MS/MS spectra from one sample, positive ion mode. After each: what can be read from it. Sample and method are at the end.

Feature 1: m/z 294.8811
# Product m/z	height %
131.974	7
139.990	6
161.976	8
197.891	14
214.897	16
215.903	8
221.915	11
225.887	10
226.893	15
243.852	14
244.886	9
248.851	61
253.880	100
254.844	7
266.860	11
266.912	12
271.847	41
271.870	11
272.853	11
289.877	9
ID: Likely inorganic or metal-containing ion. (p = 0.80). Retention time: 738 s.

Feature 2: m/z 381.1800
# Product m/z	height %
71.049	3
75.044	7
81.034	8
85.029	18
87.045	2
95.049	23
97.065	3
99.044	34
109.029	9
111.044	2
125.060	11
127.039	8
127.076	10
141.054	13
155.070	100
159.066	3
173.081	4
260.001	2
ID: Fragments with one fitting formula: 155.070 C8H11O3+, 141.054 C7H9O3+, 127.076 C7H11O2+, 127.039 C6H7O3+, 125.060 C7H9O2+, 109.029 C6H5O2+, 99.044 C5H7O2+, 95.049 C6H7O+, 85.029 C4H5O2+, 81.034 C5H5O+, 75.044 C3H7O2+. No confident formula. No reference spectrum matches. Retention time: 326 s.

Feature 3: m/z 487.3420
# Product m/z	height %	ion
70.056	4
71.086	10	C5H11+
186.239	6
236.996	5
237.023	6
423.325	24	C29H43O2+ loss of CH2O2 + H2O
469.331	100	C30H45O4+ loss of H2O
470.335	9
ID: Tentative composition C30H47O5+. A better scan would help confirm this. (p = 0.77). Retention time: 440 s.
Candidates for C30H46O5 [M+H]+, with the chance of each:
- Quillaic acid, CC1(C)CCC2(C(=O)O)C(O)CC3(C)C(=CCC4C5(C)CCC(O)C(C)(C=O)C5CCC43C)C2C1: 0.11
- not listed: 0.89

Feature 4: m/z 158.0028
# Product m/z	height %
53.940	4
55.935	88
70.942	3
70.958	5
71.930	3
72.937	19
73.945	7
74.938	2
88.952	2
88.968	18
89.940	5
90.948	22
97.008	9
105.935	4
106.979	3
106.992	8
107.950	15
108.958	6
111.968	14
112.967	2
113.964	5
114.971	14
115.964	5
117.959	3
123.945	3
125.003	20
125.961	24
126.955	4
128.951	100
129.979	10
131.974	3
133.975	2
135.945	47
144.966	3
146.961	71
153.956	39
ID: Likely inorganic or metal-containing ion. (p = 0.80). Retention time: 741 s.

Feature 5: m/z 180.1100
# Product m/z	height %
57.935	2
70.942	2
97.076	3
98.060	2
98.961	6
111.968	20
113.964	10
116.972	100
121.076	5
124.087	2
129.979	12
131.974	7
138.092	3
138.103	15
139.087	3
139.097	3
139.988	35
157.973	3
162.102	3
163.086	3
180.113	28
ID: Fragments with one fitting formula: 138.103 C7H12N3+. No confident formula. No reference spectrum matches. Retention time: 561 s.

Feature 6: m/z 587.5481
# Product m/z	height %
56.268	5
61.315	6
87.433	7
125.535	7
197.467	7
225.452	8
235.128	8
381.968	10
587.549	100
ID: Ion formula C36H72N2NaO2+; adduct and structure open. Another ion of the same compound would help confirm this. Retention time: 607 s.

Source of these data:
Organism: Homo sapiens
MS platform: Q Exactive
Time: 19:00 h
Material: saliva
Extract: 80% methanol
Study: SEED - Saliva Dataset
MassIVE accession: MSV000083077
